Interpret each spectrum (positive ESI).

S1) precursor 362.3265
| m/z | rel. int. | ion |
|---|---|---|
| 57.0720 | 5 |  |
| 71.0871 | 4 |  |
| 95.0860 | 4 | C7H11+ |
| 253.2520 | 27 | C17H33O+ (C3H11NO3 lost) |
| 271.2632 | 6 | C17H35O2+ (C3H9NO2 lost) |
| 327.2897 | 100 | C20H39O3+ (H2O + NH3 lost) |
| 345.3001 | 55 | C20H41O4+ (NH3 lost) |
| 362.3252 | 10 | C20H44NO4+ precursor |
Which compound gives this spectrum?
Probably MG 17:0, C20H40O4, as [M+NH4]+. Estimated probability 0.83. Observed at 200 s.

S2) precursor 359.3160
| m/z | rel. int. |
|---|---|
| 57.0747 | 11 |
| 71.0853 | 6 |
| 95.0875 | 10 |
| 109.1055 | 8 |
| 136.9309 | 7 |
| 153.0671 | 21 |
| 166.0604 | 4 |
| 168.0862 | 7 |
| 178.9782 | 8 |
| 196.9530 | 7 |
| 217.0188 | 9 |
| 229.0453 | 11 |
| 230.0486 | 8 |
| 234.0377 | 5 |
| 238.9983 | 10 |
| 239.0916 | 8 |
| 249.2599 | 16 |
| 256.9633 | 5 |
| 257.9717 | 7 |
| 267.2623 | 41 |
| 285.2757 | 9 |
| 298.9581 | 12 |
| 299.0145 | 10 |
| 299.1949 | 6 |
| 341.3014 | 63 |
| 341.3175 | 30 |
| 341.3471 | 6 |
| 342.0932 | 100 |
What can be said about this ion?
Tentative composition C21H43O4+. The call may need more than this one scan. Observed at 220 s.

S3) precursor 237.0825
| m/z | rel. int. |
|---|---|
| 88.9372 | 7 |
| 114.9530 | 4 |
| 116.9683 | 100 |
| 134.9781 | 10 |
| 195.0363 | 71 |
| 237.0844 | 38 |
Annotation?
Probably not a sample metabolite as such: calcium adduct ion, CaC8H21O3S+. Estimated probability 0.93. Observed at 214 s.

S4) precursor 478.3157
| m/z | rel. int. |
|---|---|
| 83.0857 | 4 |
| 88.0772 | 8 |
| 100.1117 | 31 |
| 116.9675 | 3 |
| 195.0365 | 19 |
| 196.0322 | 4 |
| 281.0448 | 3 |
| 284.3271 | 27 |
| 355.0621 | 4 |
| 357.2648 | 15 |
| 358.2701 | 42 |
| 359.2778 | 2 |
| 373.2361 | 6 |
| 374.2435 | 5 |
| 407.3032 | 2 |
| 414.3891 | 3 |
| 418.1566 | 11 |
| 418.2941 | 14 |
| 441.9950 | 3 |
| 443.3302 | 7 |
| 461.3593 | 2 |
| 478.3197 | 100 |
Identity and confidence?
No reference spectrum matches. No formula scored well. Neutral losses: C2H4O2 to 418.2941. Fragments with one fitting formula: 100.1117 C6H14N+, 83.0857 C6H11+. Observed at 190 s.

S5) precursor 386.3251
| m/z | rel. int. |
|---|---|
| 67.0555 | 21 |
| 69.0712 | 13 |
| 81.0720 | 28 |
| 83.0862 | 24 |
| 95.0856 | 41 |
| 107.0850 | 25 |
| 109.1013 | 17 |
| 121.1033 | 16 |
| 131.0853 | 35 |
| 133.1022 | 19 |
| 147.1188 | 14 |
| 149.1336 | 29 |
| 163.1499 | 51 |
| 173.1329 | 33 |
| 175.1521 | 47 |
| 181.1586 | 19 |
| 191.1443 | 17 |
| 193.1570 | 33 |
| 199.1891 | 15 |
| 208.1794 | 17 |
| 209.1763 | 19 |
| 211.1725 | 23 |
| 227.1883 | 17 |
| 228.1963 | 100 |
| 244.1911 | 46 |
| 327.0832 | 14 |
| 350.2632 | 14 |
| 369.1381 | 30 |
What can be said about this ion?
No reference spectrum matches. No formula scored well. Fragments with one fitting formula: 173.1329 C13H17+, 149.1336 C11H17+, 133.1022 C10H13+, 131.0853 C10H11+, 109.1013 C8H13+, 107.0850 C8H11+, 95.0856 C7H11+, 83.0862 C6H11+. Observed at 204 s.

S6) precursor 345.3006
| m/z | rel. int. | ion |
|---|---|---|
| 57.0722 | 8 |  |
| 71.0868 | 7 |  |
| 81.0709 | 6 | C6H9+ |
| 95.0865 | 6 | C7H11+ |
| 253.2532 | 24 | C17H33O+ (C3H8O3 lost) |
| 271.2658 | 9 |  |
| 327.2900 | 100 | C20H39O3+ (H2O lost) |
| 328.0821 | 19 |  |
| 345.3018 | 24 | C20H41O4+ precursor |
What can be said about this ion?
Tentatively the lipid MG 17:0 (C20H40O4, [M+H]+). Estimated probability 0.62. Observed at 193 s.

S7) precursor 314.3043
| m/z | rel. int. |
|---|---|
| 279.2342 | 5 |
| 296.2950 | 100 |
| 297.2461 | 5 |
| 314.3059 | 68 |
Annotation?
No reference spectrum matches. Candidate ion formulas, none certain: C19H40NO2+ (29% of fragment height). The first would be C19H39NO2 as [M+H]+. Neutral losses: H2O to 296.2950. Observed at 204 s.

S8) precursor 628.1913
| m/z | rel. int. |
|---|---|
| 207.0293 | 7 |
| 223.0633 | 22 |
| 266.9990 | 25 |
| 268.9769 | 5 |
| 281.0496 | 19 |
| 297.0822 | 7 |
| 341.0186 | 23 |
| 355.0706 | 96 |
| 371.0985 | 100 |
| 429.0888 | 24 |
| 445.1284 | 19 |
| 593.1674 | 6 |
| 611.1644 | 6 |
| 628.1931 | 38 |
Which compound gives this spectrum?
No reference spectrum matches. No formula scored well. Observed at 215 s.

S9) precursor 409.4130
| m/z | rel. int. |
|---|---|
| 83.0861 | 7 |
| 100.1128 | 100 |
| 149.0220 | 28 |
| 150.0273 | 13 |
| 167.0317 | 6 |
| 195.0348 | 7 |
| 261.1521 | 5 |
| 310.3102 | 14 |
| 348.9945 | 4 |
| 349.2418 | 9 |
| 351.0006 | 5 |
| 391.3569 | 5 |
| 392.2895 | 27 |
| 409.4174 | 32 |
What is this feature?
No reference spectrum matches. No formula scored well. Fragments with one fitting formula: 100.1128 C6H14N+, 83.0861 C6H11+. Observed at 222 s.

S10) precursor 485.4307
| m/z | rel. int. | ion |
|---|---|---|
| 83.0864 | 4 | C6H11+ |
| 100.1126 | 89 | C6H14N+ |
| 195.0358 | 5 |  |
| 324.2304 | 8 |  |
| 365.2267 | 16 |  |
| 398.3757 | 4 |  |
| 425.3009 | 4 |  |
| 425.3271 | 4 |  |
| 485.4313 | 100 | C28H57N2O4+ precursor |
What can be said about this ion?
Tentative composition C28H57N2O4+. Estimated probability 0.59. Observed at 205 s.

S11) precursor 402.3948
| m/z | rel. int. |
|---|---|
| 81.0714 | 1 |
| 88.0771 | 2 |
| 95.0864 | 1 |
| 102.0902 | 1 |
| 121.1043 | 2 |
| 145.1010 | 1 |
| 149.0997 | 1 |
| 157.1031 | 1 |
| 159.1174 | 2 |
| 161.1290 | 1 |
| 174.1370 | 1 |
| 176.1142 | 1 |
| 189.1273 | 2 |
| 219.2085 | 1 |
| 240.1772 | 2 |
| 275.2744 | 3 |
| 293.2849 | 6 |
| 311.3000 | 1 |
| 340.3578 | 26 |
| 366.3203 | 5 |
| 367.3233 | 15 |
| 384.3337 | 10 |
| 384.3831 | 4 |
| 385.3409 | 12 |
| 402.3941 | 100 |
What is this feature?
Likely formula C24H51NO3 ([M+H]+, ion C24H52NO3+). Observed at 225 s.

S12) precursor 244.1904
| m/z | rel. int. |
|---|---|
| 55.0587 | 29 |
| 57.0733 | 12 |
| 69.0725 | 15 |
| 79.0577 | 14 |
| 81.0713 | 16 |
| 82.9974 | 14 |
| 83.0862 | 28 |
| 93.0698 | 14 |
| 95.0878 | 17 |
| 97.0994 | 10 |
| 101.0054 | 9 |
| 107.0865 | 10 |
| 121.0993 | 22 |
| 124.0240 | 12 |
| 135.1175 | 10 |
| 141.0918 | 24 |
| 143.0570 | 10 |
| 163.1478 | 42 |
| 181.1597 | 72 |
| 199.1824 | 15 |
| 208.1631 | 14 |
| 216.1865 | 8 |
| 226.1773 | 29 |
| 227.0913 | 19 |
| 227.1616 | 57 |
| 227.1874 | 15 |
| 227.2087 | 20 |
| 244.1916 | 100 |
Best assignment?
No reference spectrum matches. No formula scored well. Fragments with one fitting formula: 141.0918 C8H13O2+, 83.0862 C6H11+. Observed at 204 s.

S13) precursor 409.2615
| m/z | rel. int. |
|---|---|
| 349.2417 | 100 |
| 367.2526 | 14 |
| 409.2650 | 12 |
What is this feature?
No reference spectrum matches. Candidate ion formulas, none certain: C20H41O6S+ (70% of fragment height). Neutral losses: C2H2O to 367.2526, C2H4O2 to 349.2417. Observed at 209 s.

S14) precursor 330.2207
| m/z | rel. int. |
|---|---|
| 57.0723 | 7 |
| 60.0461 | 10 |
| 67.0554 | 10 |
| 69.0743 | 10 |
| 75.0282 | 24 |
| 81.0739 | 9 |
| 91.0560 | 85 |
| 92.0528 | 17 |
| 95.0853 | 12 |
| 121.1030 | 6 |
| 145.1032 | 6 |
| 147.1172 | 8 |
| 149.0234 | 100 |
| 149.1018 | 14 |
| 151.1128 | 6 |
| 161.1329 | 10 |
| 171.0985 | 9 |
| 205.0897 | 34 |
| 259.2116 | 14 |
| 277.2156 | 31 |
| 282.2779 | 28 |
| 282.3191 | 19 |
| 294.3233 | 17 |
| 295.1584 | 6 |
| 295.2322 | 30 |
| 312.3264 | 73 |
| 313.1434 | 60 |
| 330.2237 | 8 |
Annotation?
The ion is C24H28N+. Much of the strong signal is not assigned to this ion. Observed at 193 s.

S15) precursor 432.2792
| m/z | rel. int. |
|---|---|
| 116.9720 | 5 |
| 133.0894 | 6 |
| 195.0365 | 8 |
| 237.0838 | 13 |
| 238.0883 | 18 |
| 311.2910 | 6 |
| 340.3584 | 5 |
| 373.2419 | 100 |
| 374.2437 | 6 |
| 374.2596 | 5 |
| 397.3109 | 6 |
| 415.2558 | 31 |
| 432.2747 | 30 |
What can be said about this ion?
Tentative composition C18H42NO10+. The call may need more than this one scan. Observed at 191 s.

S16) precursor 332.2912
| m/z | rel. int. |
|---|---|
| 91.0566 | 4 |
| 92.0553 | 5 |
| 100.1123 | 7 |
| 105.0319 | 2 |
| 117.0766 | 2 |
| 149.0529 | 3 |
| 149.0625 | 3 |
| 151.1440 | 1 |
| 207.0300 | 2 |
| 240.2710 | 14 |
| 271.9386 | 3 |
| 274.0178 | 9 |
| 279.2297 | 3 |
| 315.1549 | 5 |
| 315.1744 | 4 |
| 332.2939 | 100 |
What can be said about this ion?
The ion is C20H39NNaO+. This ion alone may not settle the call. Observed at 222 s.

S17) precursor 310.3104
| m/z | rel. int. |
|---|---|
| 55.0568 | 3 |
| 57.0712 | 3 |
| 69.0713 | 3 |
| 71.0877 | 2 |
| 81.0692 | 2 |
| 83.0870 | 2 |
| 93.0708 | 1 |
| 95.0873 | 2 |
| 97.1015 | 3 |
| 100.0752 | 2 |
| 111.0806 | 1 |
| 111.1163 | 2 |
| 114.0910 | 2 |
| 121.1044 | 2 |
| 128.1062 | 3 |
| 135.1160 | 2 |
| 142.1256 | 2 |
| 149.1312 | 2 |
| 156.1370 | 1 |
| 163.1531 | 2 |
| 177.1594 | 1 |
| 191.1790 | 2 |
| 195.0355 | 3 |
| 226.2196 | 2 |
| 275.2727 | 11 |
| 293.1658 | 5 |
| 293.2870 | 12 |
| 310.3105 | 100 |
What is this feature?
The ion is C20H40NO+. Observed at 221 s.

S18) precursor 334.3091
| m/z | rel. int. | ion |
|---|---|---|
| 57.0698 | 4 | C4H9+ |
| 67.0564 | 11 |  |
| 69.0732 | 3 |  |
| 79.0562 | 4 |  |
| 81.0726 | 11 |  |
| 83.0910 | 7 |  |
| 89.0593 | 3 |  |
| 93.0699 | 3 | C7H9+ |
| 95.0867 | 11 | C7H11+ |
| 97.0607 | 3 |  |
| 107.0820 | 4 |  |
| 109.1008 | 6 | C8H13+ |
| 121.0981 | 4 |  |
| 140.0706 | 4 |  |
| 147.1209 | 4 |  |
| 149.1306 | 5 |  |
| 154.1155 | 3 |  |
| 159.1164 | 9 | C12H15+ (C10H25NO lost) |
| 193.1967 | 4 |  |
| 198.1867 | 3 | C12H24NO+ (C10H16 lost) |
| 201.1092 | 5 |  |
| 205.1921 | 5 |  |
| 226.2184 | 7 |  |
| 261.2222 | 4 | C18H29O+ (C4H11N lost) |
| 317.2850 | 74 | C22H37O+ (NH3 lost) |
| 334.3129 | 100 | C22H40NO+ precursor |
What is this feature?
Tentative composition C22H40NO+. Estimated probability 0.80. Observed at 204 s.

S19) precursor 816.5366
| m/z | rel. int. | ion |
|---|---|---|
| 184.0730 | 7 | C5H15NO4P+ |
| 339.2898 | 3 | C21H39O3+ |
| 477.3497 | 1 | C29H50O3P+ |
| 639.4951 | 4 |  |
| 657.5106 | 11 |  |
| 675.5211 | 7 | C41H71O7+ (C2H8NO4P lost) |
| 780.5173 | 5 | C43H75NO9P+ (2 H2O lost) |
| 798.5289 | 24 | C43H77NO10P+ (H2O lost) |
| 816.5436 | 100 | C43H79NO11P+ precursor |
Best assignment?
Tentative composition C43H79NO11P+. Estimated probability 0.60. Observed at 218 s.

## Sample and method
Source: Homo sapiens
Material: cultured liver cells
Method: positive mode QTOF
Strain: HepG2
Study: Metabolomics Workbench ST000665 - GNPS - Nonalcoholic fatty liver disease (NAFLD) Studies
